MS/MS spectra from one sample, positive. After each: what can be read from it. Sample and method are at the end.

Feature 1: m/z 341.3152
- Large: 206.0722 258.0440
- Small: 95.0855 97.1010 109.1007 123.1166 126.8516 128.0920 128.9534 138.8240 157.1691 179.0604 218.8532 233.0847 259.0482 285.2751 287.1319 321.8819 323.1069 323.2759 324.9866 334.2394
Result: Low-mass fragments fit 109.1007 C8H13+, 95.0855 C7H11+. RT 9.0 min.

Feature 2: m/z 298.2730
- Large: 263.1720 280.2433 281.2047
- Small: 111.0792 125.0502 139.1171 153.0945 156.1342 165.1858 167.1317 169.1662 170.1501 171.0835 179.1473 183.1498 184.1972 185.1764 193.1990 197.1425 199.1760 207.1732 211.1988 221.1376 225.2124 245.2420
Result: Tentative composition C18H36NO2+. A better scan would help confirm this. Some main peaks are unassigned, so the spectrum may be mixed. RT 9.0 min.

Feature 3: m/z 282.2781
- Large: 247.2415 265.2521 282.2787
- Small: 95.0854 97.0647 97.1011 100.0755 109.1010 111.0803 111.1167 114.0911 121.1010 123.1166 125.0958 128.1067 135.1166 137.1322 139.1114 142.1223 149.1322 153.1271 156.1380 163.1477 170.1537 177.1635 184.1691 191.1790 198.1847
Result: A weak lead: FA 18:1 amide, C18H35NO, [M+H]+. RT 9.0 min.
Annotated peaks: 95.0854 = C7H11+; 97.0647 = C6H9O+; 97.1011 = C7H13+; 100.0755 = C5H10NO+; 109.1010 = C8H13+; 111.0803 = C7H11O+; 111.1167 = C8H15+; 114.0911 = C6H12NO+; 121.1010 = C9H13+; 123.1166 = C9H15+; 125.0958 = C8H13O+; 128.1067 = C7H14NO+; 135.1166 = C10H15+; 137.1322 = C10H17+; 139.1114 = C9H15O+; 142.1223 = C8H16NO+; 149.1322 = C11H17+; 153.1271 = C10H17O+; 156.1380 = C9H18NO+; 170.1537 = C10H20NO+; 184.1691 = C11H22NO+ (C7H14 lost); 198.1847 = C12H24NO+ (C6H12 lost); 247.2415 = C18H31+ (H2O + NH3 lost); 265.2521 = C18H33O+ (NH3 lost); 282.2787 = C18H36NO+ precursor

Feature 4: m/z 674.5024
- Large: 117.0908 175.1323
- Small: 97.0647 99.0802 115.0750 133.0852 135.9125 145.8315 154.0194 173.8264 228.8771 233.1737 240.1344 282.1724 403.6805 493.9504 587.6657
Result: Tentatively PPG (11), CC(O)COC(C)COC(C)COC(C)COC(C)COC(C)COC(C)COC(C)COC(C)COC(C)COC(C)CO (C33H68O12, [M+NH4]+). Class: Organooxygen compounds. RT 9.3 min.
Chance of each structure for C33H68O12 [M+NH4]+: PPG (11), CC(O)COC(C)COC(C)COC(C)COC(C)COC(C)COC(C)COC(C)COC(C)COC(C)COC(C)CO (0.70); not listed (0.30)
Annotated peaks: 97.0647 = C6H9O+; 115.0750 = C6H11O2+; 117.0908 = C6H13O2+; 175.1323 = C9H19O3+; 233.1737 = C12H25O4+

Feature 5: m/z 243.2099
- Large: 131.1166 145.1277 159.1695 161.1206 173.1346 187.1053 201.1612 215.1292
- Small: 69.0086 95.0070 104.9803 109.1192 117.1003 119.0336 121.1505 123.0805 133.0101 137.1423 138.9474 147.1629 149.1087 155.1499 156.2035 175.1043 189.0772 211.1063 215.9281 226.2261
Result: Composition C18H27+; not identified further. A better scan would help confirm this. Some main peaks are unassigned, so the spectrum may be mixed. RT 9.4 min.

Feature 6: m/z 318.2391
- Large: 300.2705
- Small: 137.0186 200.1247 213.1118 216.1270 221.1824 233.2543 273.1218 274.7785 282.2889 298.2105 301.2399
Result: Composition C18H33NNaO2+; not identified further. Another ion of the same compound would help confirm this. RT 9.4 min.

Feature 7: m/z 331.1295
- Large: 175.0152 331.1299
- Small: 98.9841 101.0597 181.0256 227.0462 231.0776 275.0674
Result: Tentative composition C15H24O6P+. RT 9.7 min.
Chance of each structure for C15H23O6P [M+H]+: CCCCOP(=O)(OCC1(CO)COC1)Oc1ccccc1 (in silico) (0.15); not listed (0.85)
Annotated peaks: 101.0597 = C5H9O2+; 175.0152 = C6H8O4P+; 227.0462 = C10H12O4P+; 231.0776 = C10H16O4P+; 275.0674 = C11H16O6P+ (C4H8 lost); 331.1299 = C15H24O6P+ precursor

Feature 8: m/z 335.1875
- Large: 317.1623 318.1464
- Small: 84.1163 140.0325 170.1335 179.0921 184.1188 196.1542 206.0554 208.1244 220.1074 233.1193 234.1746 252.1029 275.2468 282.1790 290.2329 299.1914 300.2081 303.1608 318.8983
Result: Composition C19H28ClN2O+; not identified further. A better scan would help confirm this. RT 9.9 min.

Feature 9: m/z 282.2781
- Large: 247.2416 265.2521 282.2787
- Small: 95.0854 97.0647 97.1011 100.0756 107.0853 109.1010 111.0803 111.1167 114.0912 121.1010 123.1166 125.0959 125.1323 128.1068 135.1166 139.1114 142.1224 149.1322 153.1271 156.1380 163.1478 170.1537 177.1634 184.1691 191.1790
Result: A weak lead: FA 18:1 amide, C18H35NO, [M+H]+. RT 10.2 min.
Annotated peaks: 95.0854 = C7H11+; 97.0647 = C6H9O+; 97.1011 = C7H13+; 100.0756 = C5H10NO+; 107.0853 = C8H11+; 109.1010 = C8H13+; 111.0803 = C7H11O+; 111.1167 = C8H15+; 114.0912 = C6H12NO+; 121.1010 = C9H13+; 123.1166 = C9H15+; 125.0959 = C8H13O+; 125.1323 = C9H17+; 128.1068 = C7H14NO+; 135.1166 = C10H15+; 139.1114 = C9H15O+; 142.1224 = C8H16NO+; 149.1322 = C11H17+; 153.1271 = C10H17O+; 156.1380 = C9H18NO+; 170.1537 = C10H20NO+; 184.1691 = C11H22NO+ (C7H14 lost); 247.2416 = C18H31+ (H2O + NH3 lost); 265.2521 = C18H33O+ (NH3 lost); 282.2787 = C18H36NO+ precursor

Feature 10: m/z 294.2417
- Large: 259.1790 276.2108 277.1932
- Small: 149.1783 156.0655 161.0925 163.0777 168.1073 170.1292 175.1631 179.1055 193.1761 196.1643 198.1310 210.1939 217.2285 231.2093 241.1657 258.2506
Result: Composition C18H32NO2+; not identified further. A better scan would help confirm this. Some main peaks are unassigned, so the spectrum may be mixed. RT 10.2 min.

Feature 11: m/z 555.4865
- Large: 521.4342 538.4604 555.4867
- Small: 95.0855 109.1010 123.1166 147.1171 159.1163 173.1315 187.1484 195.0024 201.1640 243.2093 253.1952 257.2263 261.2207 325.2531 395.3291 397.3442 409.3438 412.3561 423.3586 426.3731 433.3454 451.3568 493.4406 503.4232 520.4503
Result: Tentative composition C36H63N2O2+. A better scan would help confirm this. RT 10.3 min.

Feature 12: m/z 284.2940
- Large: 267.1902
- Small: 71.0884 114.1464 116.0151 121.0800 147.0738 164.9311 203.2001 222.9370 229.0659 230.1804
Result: Tentative composition C18H38NO+. Some main peaks are unassigned, so the spectrum may be mixed. RT 10.3 min.

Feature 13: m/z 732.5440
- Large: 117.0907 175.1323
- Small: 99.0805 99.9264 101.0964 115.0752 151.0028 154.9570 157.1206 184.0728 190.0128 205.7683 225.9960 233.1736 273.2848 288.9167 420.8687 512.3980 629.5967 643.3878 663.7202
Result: [M+NH4]+ of C36H74O13, probably PPG (12), CC(O)COC(C)COC(C)COC(C)COC(C)COC(C)COC(C)COC(C)COC(C)COC(C)COC(C)COC(C)CO. Class: Organooxygen compounds. RT 10.4 min.
Chance of each structure for C36H74O13 [M+NH4]+: PPG (12), CC(O)COC(C)COC(C)COC(C)COC(C)COC(C)COC(C)COC(C)COC(C)COC(C)COC(C)COC(C)CO (0.87); not listed (0.13)
Annotated peaks: 99.0805 = C6H11O+; 115.0752 = C6H11O2+; 117.0907 = C6H13O2+; 175.1323 = C9H19O3+; 184.0728 = C9H12O4+•; 233.1736 = C12H25O4+

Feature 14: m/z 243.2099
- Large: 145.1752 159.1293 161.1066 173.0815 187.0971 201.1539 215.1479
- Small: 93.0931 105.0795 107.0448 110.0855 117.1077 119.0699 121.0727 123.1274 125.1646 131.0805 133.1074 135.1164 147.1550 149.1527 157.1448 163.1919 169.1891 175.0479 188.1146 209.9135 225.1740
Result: Low-mass fragments fit 135.1164 C10H15+. RT 10.4 min.

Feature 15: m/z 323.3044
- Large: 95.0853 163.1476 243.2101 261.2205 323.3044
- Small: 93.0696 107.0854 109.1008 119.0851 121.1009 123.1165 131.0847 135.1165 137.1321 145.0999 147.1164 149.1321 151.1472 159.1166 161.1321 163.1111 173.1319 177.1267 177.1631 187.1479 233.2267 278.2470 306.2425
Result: Tentative composition C20H39N2O+. Another ion of the same compound would help confirm this. RT 10.5 min.
Annotated peaks: 93.0696 = C7H9+; 95.0853 = C7H11+; 107.0854 = C8H11+; 109.1008 = C8H13+; 119.0851 = C9H11+; 121.1009 = C9H13+; 123.1165 = C9H15+; 131.0847 = C10H11+; 135.1165 = C10H15+; 137.1321 = C10H17+; 145.0999 = C11H13+; 147.1164 = C11H15+; 149.1321 = C11H17+; 151.1472 = C11H19+; 159.1166 = C12H15+; 161.1321 = C12H17+; 163.1111 = C11H15O+; 163.1476 = C12H19+; 173.1319 = C13H17+; 177.1267 = C12H17O+; 177.1631 = C13H21+; 233.2267 = C17H29+ (C3H10N2O lost); 278.2470 = C18H32NO+ (C2H7N lost); 323.3044 = C20H39N2O+ precursor

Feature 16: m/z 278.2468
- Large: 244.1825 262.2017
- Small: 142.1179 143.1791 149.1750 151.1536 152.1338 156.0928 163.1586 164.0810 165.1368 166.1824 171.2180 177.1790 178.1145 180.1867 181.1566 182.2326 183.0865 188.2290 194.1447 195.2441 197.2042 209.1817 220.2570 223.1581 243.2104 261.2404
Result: Composition C18H32NO+; not identified further. A better scan would help confirm this. Some main peaks are unassigned, so the spectrum may be mixed. RT 10.5 min.

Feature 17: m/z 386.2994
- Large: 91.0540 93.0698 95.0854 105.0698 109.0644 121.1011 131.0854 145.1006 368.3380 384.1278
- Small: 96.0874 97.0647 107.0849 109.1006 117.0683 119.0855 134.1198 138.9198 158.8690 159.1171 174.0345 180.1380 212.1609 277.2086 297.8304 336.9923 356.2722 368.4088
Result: Low-mass fragments fit 159.1171 C12H15+, 145.1006 C11H13+, 131.0854 C10H11+, 121.1011 C9H13+, 119.0855 C9H11+, 109.1006 C8H13+, 107.0849 C8H11+, 105.0698 C8H9+, 97.0647 C6H9O+, 95.0854 C7H11+, 93.0698 C7H9+, 91.0540 C7H7+. Commonly read as 91.0540 (benzyl or tropylium), though other structures fit. RT 10.8 min.

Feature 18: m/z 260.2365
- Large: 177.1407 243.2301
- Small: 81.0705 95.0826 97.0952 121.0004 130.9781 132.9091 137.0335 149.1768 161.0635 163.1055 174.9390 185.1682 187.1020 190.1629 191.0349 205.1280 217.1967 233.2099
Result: Composition C18H30N+; not identified further. A better scan would help confirm this. Some main peaks are unassigned, so the spectrum may be mixed. RT 10.9 min.

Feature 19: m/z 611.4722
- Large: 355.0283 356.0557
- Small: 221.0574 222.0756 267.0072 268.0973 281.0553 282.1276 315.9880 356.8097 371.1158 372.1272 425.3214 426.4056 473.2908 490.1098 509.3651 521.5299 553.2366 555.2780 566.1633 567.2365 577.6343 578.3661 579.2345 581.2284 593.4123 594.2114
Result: Reads as siloxane background ion. A better scan would help confirm this. RT 10.9 min.

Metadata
Sample origin: Mus musculus
Acquired on: LTQ Orbitrap Velos
Treatment: mock (PBS)
Strain: C57BL/6J
Material: brain cortex
Time: 4 days
Extract: MPLEx chloroform/methanol, lipid phase
Method: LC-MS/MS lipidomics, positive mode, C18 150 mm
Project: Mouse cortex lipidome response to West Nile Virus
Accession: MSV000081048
